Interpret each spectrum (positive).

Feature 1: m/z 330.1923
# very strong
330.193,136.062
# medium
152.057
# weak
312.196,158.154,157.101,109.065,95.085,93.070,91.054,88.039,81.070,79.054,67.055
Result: Tentative formulas, best first: C17H24N5O2+, score 0.60. The first would be C17H23N5O2 as [M+H]+. If C17H24N5O2+: fragments: 152.057 C5H6N5O+, 136.062 C5H6N5+, 81.070 C6H9+. Eluted at 4.0 min.

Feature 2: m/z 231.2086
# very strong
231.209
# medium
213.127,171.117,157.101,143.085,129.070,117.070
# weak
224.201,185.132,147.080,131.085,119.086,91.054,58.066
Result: Fragments with one fitting formula: 131.085 C10H11+, 91.054 C7H7+, 58.066 C3H8N+. Possible markers: 91.054 (benzyl or tropylium). Eluted at 4.1 min.

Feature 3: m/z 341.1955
# very strong
137.060 [C8H9O2+]
# strong
267.159 [C15H23O4+ (C3H6O2 lost)],249.148 [C15H21O3+ (C3H8O3 lost)]
# medium
323.190,213.127 [C15H17O+],203.143 [C14H19O+],185.132 [C14H17+],135.080 [C9H11O+],119.085 [C9H11+],111.044 [C6H7O2+],107.085 [C8H11+],93.070 [C7H9+],91.054 [C7H7+],81.070 [C6H9+]
Result: C18H29O6+; most likely C18H28O6 as [M+H]+. No structure assigned. Eluted at 4.1 min.

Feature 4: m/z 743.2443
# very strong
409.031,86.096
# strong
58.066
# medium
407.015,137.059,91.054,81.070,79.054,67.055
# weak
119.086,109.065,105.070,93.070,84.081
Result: Fragments with one fitting formula: 91.054 C7H7+, 86.096 C5H12N+, 81.070 C6H9+, 79.054 C6H7+, 67.055 C5H7+, 58.066 C3H8N+. Possible markers: 86.096 (leucine or isoleucine immonium). Tentative formulas, best first: C39H39N2O13+, score 0.28. Eluted at 4.2 min.

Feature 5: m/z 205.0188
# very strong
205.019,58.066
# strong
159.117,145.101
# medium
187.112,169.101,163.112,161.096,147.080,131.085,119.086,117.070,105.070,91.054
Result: Unassigned. Eluted at 4.2 min.

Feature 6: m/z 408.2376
# very strong
226.144 [C12H20NO3+]
# strong
284.149 [C14H22NO5+],180.138 [C11H18NO+],88.039 [C3H6NO2+]
# medium
238.144 [C13H20NO3+],208.133 [C12H18NO2+],186.112 [C9H16NO3+],149.096 [C10H13O+],140.107 [C8H14NO+],107.085 [C8H11+],105.070 [C8H9+],95.085 [C7H11+],93.070 [C7H9+],86.096 [C5H12N+]
Result: Tentative composition C22H34NO6+. Eluted at 4.1 min.

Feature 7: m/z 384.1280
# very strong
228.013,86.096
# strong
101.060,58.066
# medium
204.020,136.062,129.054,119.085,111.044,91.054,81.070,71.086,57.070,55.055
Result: Fragments with one fitting formula: 136.062 C5H6N5+, 129.054 C6H9O3+, 119.085 C9H11+, 111.044 C6H7O2+, 101.060 C5H9O2+, 91.054 C7H7+, 86.096 C5H12N+, 81.070 C6H9+, 71.086 C5H11+, 58.066 C3H8N+, 57.070 C4H9+, 55.055 C4H7+. Possible markers: 86.096 (leucine or isoleucine immonium). Tentative formulas, best first: C17H22NO9+, score 0.28; C17H27BrN3O2+, score 0.12. Eluted at 4.4 min.

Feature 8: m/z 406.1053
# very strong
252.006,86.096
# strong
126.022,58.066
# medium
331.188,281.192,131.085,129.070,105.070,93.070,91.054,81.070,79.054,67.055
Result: Tentative composition C24H17NNaO4+. Eluted at 4.0 min.

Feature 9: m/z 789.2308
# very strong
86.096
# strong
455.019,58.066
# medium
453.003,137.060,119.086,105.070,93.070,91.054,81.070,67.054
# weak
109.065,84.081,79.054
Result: Fragments with one fitting formula: 119.086 C9H11+, 105.070 C8H9+, 93.070 C7H9+, 91.054 C7H7+, 86.096 C5H12N+, 81.070 C6H9+, 67.054 C5H7+, 58.066 C3H8N+. Possible markers: 86.096 (leucine or isoleucine immonium). Eluted at 4.3 min.

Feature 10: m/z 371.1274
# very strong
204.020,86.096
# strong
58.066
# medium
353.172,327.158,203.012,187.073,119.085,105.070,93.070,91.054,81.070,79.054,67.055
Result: Fragments with one fitting formula: 119.085 C9H11+, 105.070 C8H9+, 93.070 C7H9+, 91.054 C7H7+, 86.096 C5H12N+, 81.070 C6H9+, 79.054 C6H7+, 67.055 C5H7+, 58.066 C3H8N+. Possible markers: 86.096 (leucine or isoleucine immonium). Tentative formulas, best first: C16H23N2O6S+, score 0.18. Eluted at 4.2 min.

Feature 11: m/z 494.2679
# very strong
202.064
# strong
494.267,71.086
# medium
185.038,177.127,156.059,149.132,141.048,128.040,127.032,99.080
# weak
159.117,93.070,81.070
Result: Fragments with one fitting formula: 149.132 C11H17+, 99.080 C6H11O+, 71.086 C5H11+. Tentative formulas, best first: C25H40N3O5S+, score 0.47. Eluted at 3.9 min.

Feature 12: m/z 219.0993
# very strong
219.100 [C11H16NaO3+ precursor]
# strong
191.143,173.132,159.117,145.101 [C11H13+ (H3NaO3 lost)],131.086 [C10H11+ (CH5NaO3 lost)]
# medium
201.127,173.096,159.081 [C11H11O+ (H5NaO2 lost)],135.080 [C9H11O+ (C2H5NaO2 lost)],117.070 [C9H9+],105.070 [C8H9+],91.054 [C7H7+],69.070 [C5H9+]
Result: Tentative composition C11H16NaO3+. This ion alone may not settle the call. Eluted at 3.8 min.

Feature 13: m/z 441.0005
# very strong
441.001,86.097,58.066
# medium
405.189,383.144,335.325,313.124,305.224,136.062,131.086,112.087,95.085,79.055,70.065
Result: Fragments with one fitting formula: 112.087 C5H10N3+, 86.097 C5H12N+, 79.055 C6H7+, 70.065 C4H8N+, 58.066 C3H8N+. Possible markers: 86.097 (leucine or isoleucine immonium). Eluted at 3.8 min.

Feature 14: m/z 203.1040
# very strong
203.106 [C11H16NaO2+ precursor],143.085 [C11H11+ (H5NaO2 lost)]
# strong
185.133,185.096,157.101,129.070 [C10H9+ (CH7NaO2 lost)],119.085 [C9H11+ (C2H5NaO2 lost)]
# medium
175.112,161.096 [C11H13O+ (H3NaO lost)],133.101 [C10H13+ (CH3NaO2 lost)],131.085 [C10H11+ (CH5NaO2 lost)],117.070 [C9H9+ (C2H7NaO2 lost)],105.070 [C8H9+ (C3H7NaO2 lost)],91.054 [C7H7+]
Result: Tentative composition C11H16NaO2+. This scan alone may not settle the call. Eluted at 4.5 min.

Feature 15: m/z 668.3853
# very strong
308.258 [C19H34NO2+]
# strong
290.248 [C19H32NO+],85.028 [C4H5O2+]
# medium
470.312 [C25H44NO7+],145.049 [C6H9O4+],127.039 [C6H7O3+],112.076 [C6H10NO+],97.101 [C7H13+],97.028 [C5H5O2+],94.065 [C6H8N+],93.070 [C7H9+],83.086 [C6H11+],82.065 [C5H8N+],57.070 [C4H9+]
Result: C31H58NO14+; most likely C31H57NO14 as [M+H]+. No structure assigned. Eluted at 3.7 min.

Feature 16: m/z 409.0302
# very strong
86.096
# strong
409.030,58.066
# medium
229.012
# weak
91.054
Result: Fragments with one fitting formula: 86.096 C5H12N+, 58.066 C3H8N+. Possible markers: 86.096 (leucine or isoleucine immonium). Tentative formulas, best first: C11H13N4O11S+, score 0.24. Eluted at 4.5 min.

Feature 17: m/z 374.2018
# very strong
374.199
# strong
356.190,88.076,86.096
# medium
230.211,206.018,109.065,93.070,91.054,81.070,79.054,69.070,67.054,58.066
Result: Losses from the precursor: H2O to 356.190. Tentative formulas, best first: C14H32NO10+, score 0.84. If C14H32NO10+: peaks explained: 356.190 C14H30NO9+, 109.065 C7H9O+, 93.070 C7H9+, 91.054 C7H7+, 88.076 C4H10NO+, 86.096 C5H12N+, 81.070 C6H9+, 79.054 C6H7+, 69.070 C5H9+, 67.054 C5H7+, 58.066 C3H8N+. Eluted at 4.4 min.

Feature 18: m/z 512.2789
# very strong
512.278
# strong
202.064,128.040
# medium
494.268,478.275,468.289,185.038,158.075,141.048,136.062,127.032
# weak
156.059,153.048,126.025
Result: Losses from the precursor: H2O to 494.268, CO2 to 468.289. Tentative formulas, best first: C25H42N3O6S+, score 0.70. The first would be C25H41N3O6S as [M+H]+. If C25H42N3O6S+: main product ions: 494.268 C25H40N3O5S+, 468.289 C24H42N3O4S+, 158.075 C6H12N3S+, 156.059 C6H10N3S+, 153.048 C7H9N2S+, 141.048 C6H9N2S+, 127.032 C5H7N2S+. Eluted at 4.0 min.

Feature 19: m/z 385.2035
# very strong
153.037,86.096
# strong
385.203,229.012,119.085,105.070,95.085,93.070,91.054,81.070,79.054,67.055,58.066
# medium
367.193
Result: Losses from the precursor: H2O to 367.193. Fragments with one fitting formula: 119.085 C9H11+, 105.070 C8H9+, 95.085 C7H11+, 93.070 C7H9+, 91.054 C7H7+, 86.096 C5H12N+, 81.070 C6H9+, 79.054 C6H7+, 67.055 C5H7+, 58.066 C3H8N+. Possible markers: 91.054 (benzyl or tropylium), 86.096 (leucine or isoleucine immonium). Eluted at 4.4 min.

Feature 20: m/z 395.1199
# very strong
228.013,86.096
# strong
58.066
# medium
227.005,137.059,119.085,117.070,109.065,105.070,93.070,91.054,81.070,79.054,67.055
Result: Tentative formulas, best first: C16H19N4O8+, score 0.51; C19H18F3N2O4+, score 0.17. The first would be C16H18N4O8 as [M+H]+. If C16H19N4O8+: fragments: 228.013 C8H6NO7+, 137.059 C8H9O2+, 119.085 C9H11+, 117.070 C9H9+, 109.065 C7H9O+, 105.070 C8H9+, 93.070 C7H9+, 91.054 C7H7+, 86.096 C5H12N+, 81.070 C6H9+, 79.054 C6H7+, 67.055 C5H7+, 58.066 C3H8N+. Eluted at 4.2 min.

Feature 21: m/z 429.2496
# very strong
429.249 [C23H33N4O4+ precursor]
# strong
411.238 [C23H31N4O3+ (H2O lost)],235.119 [C11H15N4O2+]
# medium
110.071 [C5H8N3+],86.096 [C5H12N+],70.066 [C4H8N+]
# weak
411.183,297.161 [C18H21N2O2+],286.191 [C17H24N3O+],166.061 [C7H8N3O2+],162.102 [C9H12N3+],107.085 [C8H11+],91.055 [C7H7+],67.054 [C5H7+]
Result: Tentative composition C23H33N4O4+. Eluted at 3.6 min.

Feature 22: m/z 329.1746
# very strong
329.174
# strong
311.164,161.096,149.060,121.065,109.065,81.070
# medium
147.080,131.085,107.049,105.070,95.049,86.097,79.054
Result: Losses from the precursor: H2O to 311.164. Fragments with one fitting formula: 131.085 C10H11+, 121.065 C8H9O+, 109.065 C7H9O+, 107.049 C7H7O+, 105.070 C8H9+, 95.049 C6H7O+, 86.097 C5H12N+, 81.070 C6H9+, 79.054 C6H7+. Possible markers: 86.097 (leucine or isoleucine immonium). Eluted at 3.9 min.

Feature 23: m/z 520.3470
# very strong
308.258 [C19H34NO2+]
# medium
488.321 [C25H46NO8+ (CH4O lost)],470.311 [C25H44NO7+ (CH6O2 lost)],326.269 [C19H36NO3+],290.248,132.065 [C5H10NO3+],112.076 [C6H10NO+],97.101 [C7H13+],94.065 [C6H8N+],93.070 [C7H9+],85.028 [C4H5O2+],82.065 [C5H8N+],81.070 [C6H9+],60.045 [C2H6NO+]
Result: C26H50NO9+; most likely C26H49NO9 as [M+H]+. No structure assigned. Eluted at 4.3 min.

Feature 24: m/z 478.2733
# very strong
202.064
# strong
478.274 [C25H40N3O4S+ precursor]
# medium
277.216 [C18H29O2+],185.038,156.059 [C6H10N3S+],141.048 [C6H9N2S+],128.040,127.032 [C5H7N2S+],93.070 [C7H9+]
# weak
161.132,107.086,105.070 [C8H9+],81.070 [C6H9+],79.054
Result: Tentative composition C25H40N3O4S+. Eluted at 3.9 min.

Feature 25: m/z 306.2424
# very strong
306.242 [C19H32NO2+ precursor]
# strong
214.180 [C12H24NO2+ (C7H8 lost)],91.054 [C7H7+],86.060 [C4H8NO+]
# medium
270.156,162.099,152.056,134.027,113.059 [C6H9O2+],109.065 [C7H9O+],81.070 [C6H9+],79.054 [C6H7+],67.054 [C5H7+],58.066 [C3H8N+]
Result: Tentative composition C19H32NO2+. Eluted at 3.9 min.

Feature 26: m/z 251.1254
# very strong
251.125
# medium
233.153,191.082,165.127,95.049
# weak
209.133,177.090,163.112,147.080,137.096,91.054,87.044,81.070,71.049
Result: Fragments with one fitting formula: 165.127 C11H17O+, 137.096 C9H13O+, 95.049 C6H7O+, 87.044 C4H7O2+, 81.070 C6H9+, 71.049 C4H7O+. Eluted at 3.9 min.

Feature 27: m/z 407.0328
# very strong
86.096 [C5H12N+]
# strong
407.033 [C15H25Br2N2O+ precursor],58.066 [C3H8N+]
# weak
389.194,335.144,283.114,107.049
Result: C15H25Br2N2O+; most likely C15H24Br2N2O as [M+H]+. No structure assigned. Eluted at 3.8 min.
Ranked candidates for C15H24Br2N2O [M+H]+: Aplysamine-1, CN(C)CCCOc1c(Br)cc(CCN(C)C)cc1Br (0.46); not listed (0.54)

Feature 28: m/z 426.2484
# very strong
118.050 [C4H8NO3+]
# strong
72.045 [C3H6NO+]
# medium
426.250 [C22H36NO7+ precursor],204.086 [C8H14NO5+],158.081 [C7H12NO3+]
# weak
140.070 [C7H10NO2+],131.085,117.070,105.070,102.055,93.070,91.054 [C7H7+],88.039,81.070
Result: Tentative composition C22H36NO7+. Eluted at 4.0 min.

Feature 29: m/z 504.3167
# very strong
86.096 [C5H12N+]
# strong
324.253 [C19H34NO3+],306.242 [C19H32NO2+],193.158 [C13H21O+],94.065 [C6H8N+],87.100,82.065 [C5H8N+],58.066 [C3H8N+]
# medium
196.133 [C11H18NO2+],148.112 [C10H14N+],136.062,112.076 [C6H10NO+],85.028 [C4H5O2+],81.070 [C6H9+]
Result: Tentative composition C25H46NO9+. Eluted at 4.4 min.

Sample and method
Source given for the study: environmental samples
Mass spectrometer: Q Exactive
Preparation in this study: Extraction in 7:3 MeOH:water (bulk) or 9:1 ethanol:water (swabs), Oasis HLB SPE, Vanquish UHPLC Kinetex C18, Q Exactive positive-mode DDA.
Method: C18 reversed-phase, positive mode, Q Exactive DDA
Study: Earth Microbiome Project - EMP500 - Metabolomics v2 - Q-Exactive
